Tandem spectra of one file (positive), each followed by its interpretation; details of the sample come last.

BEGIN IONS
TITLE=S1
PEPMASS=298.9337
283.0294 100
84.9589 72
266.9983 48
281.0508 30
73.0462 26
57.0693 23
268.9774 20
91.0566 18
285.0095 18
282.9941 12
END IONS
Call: Low-mass fragments fit 57.0693 C4H9+. Formula: undetermined. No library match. RT 6.0 min.

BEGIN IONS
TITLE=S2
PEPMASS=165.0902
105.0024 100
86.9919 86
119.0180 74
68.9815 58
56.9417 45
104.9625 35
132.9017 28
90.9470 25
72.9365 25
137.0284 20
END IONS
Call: Tentative composition C10H13O2+. The call may need more than this one scan. Some main peaks are unassigned, so the spectrum may be mixed. RT 6.1 min.

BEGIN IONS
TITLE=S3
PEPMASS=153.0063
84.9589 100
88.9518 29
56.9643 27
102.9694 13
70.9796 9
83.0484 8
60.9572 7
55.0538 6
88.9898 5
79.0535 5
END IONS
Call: Formula: undetermined. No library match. RT 6.3 min.

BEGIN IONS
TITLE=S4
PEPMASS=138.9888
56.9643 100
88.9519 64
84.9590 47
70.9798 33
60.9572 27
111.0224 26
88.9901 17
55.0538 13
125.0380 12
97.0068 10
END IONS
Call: Probably not a sample metabolite as such: calcium adduct ion, CaC5H7S+. RT 6.8 min.

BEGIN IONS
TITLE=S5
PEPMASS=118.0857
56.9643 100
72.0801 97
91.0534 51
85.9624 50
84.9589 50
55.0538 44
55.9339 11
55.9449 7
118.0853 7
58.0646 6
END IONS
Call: Tentative composition C5H12NO2+. Some main peaks are unassigned, so the spectrum may be mixed. RT 6.8 min.

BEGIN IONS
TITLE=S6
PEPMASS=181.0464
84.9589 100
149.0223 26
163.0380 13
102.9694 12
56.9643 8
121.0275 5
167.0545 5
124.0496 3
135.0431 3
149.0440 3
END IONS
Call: Tentative composition C7H10NaO4+. Another ion of the same compound would help confirm this. Some main peaks are unassigned, so the spectrum may be mixed. RT 7.0 min.

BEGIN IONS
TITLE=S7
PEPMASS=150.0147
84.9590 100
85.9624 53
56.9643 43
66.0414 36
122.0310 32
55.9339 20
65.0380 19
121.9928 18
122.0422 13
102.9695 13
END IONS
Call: Formula: undetermined. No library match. RT 8.2 min.

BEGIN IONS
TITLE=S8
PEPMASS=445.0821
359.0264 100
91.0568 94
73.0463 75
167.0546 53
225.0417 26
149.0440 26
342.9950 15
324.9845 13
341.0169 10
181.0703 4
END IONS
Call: Likely siloxane background ion. RT 8.2 min.

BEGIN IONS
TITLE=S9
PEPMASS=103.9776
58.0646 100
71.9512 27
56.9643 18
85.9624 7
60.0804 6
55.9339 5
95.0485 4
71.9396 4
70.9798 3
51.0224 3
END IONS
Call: Precursor loses CH4O to 71.9512. Formula: undetermined. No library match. RT 8.3 min.

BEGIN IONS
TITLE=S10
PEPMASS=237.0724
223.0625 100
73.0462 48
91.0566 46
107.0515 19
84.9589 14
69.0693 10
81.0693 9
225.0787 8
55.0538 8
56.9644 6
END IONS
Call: Likely siloxane background ion. RT 8.8 min.

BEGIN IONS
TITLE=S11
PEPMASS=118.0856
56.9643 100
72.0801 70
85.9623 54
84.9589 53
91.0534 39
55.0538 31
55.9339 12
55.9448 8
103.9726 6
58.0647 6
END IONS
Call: Tentative composition C5H12NO2+. Some main peaks are unassigned, so the spectrum may be mixed. RT 9.1 min.

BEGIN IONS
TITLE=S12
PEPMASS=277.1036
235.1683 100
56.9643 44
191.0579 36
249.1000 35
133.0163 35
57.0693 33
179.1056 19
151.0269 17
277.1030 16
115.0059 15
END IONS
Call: Tentative composition C13H18NaO5+. Another ion of the same compound would help confirm this. Some main peaks are unassigned, so the spectrum may be mixed. RT 9.3 min.

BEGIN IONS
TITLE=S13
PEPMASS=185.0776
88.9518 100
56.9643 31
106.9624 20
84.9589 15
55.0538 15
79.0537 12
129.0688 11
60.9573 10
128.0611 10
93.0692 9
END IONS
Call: Low-mass fragments fit 55.0538 C4H7+. Formula: undetermined. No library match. RT 9.4 min.

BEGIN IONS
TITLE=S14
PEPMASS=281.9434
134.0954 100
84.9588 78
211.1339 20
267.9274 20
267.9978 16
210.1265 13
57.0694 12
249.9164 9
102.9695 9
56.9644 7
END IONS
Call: Low-mass fragments fit 57.0694 C4H9+. Formula: undetermined. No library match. RT 9.4 min.

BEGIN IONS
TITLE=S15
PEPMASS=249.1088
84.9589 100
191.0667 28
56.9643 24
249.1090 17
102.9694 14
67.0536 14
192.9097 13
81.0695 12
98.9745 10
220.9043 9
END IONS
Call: Likely formula C12H18O4 ([M+Na]+, ion C12H18NaO4+). Some main peaks are unassigned, so the spectrum may be mixed. RT 9.5 min.

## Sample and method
MS platform: Orbitrap Fusion Lumos
Study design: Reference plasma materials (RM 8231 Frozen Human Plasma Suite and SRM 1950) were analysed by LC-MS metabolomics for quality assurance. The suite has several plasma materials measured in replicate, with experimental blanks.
Method: C18 HSS T3, positive mode
Run type: blank
Title: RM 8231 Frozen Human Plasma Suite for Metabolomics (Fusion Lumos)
